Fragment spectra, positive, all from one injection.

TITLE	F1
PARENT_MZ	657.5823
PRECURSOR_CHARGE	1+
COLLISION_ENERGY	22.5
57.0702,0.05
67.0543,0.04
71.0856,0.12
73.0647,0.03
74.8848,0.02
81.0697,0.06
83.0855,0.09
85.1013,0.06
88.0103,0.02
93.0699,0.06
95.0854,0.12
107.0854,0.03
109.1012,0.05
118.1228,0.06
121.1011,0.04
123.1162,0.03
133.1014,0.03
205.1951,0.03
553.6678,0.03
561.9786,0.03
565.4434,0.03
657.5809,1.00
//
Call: Ion formula probably C43H77O4+. Observed at 549 s.
Assigned peaks: 57.0702 = C4H9+; 67.0543 = C5H7+; 71.0856 = C5H11+; 73.0647 = C4H9O+; 81.0697 = C6H9+; 83.0855 = C6H11+; 85.1013 = C6H13+; 93.0699 = C7H9+; 95.0854 = C7H11+; 107.0854 = C8H11+; 109.1012 = C8H13+; 121.1011 = C9H13+; 123.1162 = C9H15+; 133.1014 = C10H13+; 205.1951 = C15H25+; 657.5809 = C43H77O4+ (precursor)

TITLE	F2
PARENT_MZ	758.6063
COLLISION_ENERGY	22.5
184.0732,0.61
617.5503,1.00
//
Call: Likely formula C43H84NO7P ([M+H]+, ion C43H85NO7P+). Likely class: Glycerophospholipids. Estimated probability 0.84. The spectrum may be mixed. Observed at 569 s.
Assigned peaks: 184.0732 = C5H15NO4P+; 617.5503 = C40H73O4+ (loss of C3H12NO3P)

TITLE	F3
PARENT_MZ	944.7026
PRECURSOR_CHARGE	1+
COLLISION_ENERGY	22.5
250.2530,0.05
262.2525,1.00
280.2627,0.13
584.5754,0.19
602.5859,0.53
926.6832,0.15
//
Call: A weak lead: Hex2Cer 40:2;O2, C52H97NO13, [M+H]+. Estimated probability 0.72. Observed at 581 s.
Assigned peaks: 250.2530 = C17H32N+; 262.2525 = C18H32N+; 280.2627 = C18H34NO+; 584.5754 = C40H74NO+; 602.5859 = C40H76NO2+

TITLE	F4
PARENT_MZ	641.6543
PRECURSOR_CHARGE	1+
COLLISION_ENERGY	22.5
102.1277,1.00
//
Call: By mass alone: 102.1277 C6H16N+. Candidate ion formulas, none certain: C40H85N2O3+ 0.32. Observed at 552 s.

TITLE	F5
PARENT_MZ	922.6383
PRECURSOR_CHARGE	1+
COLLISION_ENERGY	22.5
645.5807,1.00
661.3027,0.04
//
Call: Likely formula C48H89O13P ([M+NH4]+, ion C48H93NO13P+). Estimated probability 0.78. Observed at 557 s.
Assigned peaks: 645.5807 = C42H77O4+

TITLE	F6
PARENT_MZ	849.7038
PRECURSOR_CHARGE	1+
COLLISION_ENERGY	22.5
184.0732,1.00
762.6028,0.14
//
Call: Ion formula probably C47H98N2O8P+. Estimated probability 0.81. Observed at 572 s.
Assigned peaks: 184.0732 = C5H15NO4P+; 762.6028 = C42H85NO8P+ (loss of C5H13N)

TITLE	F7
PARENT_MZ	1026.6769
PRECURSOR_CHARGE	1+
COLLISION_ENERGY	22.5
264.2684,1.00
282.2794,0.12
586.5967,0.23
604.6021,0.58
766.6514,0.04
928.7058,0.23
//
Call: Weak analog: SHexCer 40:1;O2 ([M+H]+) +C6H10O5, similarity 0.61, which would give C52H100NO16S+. Observed at 565 s.

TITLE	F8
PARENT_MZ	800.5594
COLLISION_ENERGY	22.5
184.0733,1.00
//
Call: A weak lead: PC 34:0, C42H84NO8P, [M+K]+. Another ion of the same compound would help confirm this. Estimated probability 0.54. The spectrum may be mixed. Observed at 573 s.

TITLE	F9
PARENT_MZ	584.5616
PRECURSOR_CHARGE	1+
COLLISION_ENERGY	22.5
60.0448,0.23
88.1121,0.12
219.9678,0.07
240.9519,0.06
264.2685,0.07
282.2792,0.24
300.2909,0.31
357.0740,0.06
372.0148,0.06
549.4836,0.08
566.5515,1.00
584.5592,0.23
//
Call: Likely formula C36H73NO4 ([M+H]+, ion C36H74NO4+). Likely class: Sphingolipids. Estimated probability 0.93. Observed at 558 s.
Assigned peaks: 60.0448 = C2H6NO+; 88.1121 = C5H14N+; 264.2685 = C18H34N+; 282.2792 = C18H36NO+; 300.2909 = C18H38NO2+; 566.5515 = C36H72NO3+ (loss of H2O); 584.5592 = C36H74NO4+ (precursor)

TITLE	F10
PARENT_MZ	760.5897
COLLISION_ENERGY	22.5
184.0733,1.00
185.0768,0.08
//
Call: Probably PC 34:1, C42H82NO8P, as [M+H]+. Estimated probability 0.89. The spectrum may be mixed. Observed at 578 s.
Assigned peaks: 184.0733 = C5H15NO4P+

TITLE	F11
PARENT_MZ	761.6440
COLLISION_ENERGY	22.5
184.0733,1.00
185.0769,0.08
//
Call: [M+H]+ of SM 38:1;O2, C43H87N2O6P. The selected precursor is its M+2 isotope peak. Estimated probability 0.91. The spectrum may be mixed. Observed at 570 s.

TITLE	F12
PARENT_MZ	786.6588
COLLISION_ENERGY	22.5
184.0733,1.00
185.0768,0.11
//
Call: Probably SM 40:2;O2, C45H89N2O6P, as [M+H]+. The selected precursor is its M+1 isotope peak. Estimated probability 0.83. Observed at 578 s.

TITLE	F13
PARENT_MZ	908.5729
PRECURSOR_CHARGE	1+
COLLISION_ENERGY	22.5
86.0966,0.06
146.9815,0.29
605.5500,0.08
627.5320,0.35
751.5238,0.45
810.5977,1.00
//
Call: Losses from the precursor: H3PO4 to 810.5977. By mass alone: 86.0966 C5H12N+. Observed at 574 s.

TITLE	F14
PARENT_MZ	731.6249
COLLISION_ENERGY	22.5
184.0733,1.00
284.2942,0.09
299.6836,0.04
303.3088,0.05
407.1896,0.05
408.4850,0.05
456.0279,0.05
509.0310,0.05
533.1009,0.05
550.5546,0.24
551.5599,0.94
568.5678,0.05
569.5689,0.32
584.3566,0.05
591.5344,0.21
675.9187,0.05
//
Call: Losses from the precursor: C6H10O5 to 569.5689, C6H12O6 to 551.5599. Observed at 562 s.

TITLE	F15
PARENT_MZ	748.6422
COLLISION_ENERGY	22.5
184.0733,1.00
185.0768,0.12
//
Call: [M+H]+ of SM 37:0;O2, C42H87N2O6P. The selected precursor is its M+1 isotope peak. Estimated probability 0.93. The spectrum may be mixed. Observed at 556 s.

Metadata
Source: Homo sapiens
Mass spectrometer: Thermo Q Exactive Orbitrap
Sample: treatment: desaturase inhibitor; method: Reversed phase; Acquity CSH C18 (100 x 2.1mm, 1.7um); material: HepG2 cells; time: 24 h; strain: HepG2; variable: SDC_i
Dataset: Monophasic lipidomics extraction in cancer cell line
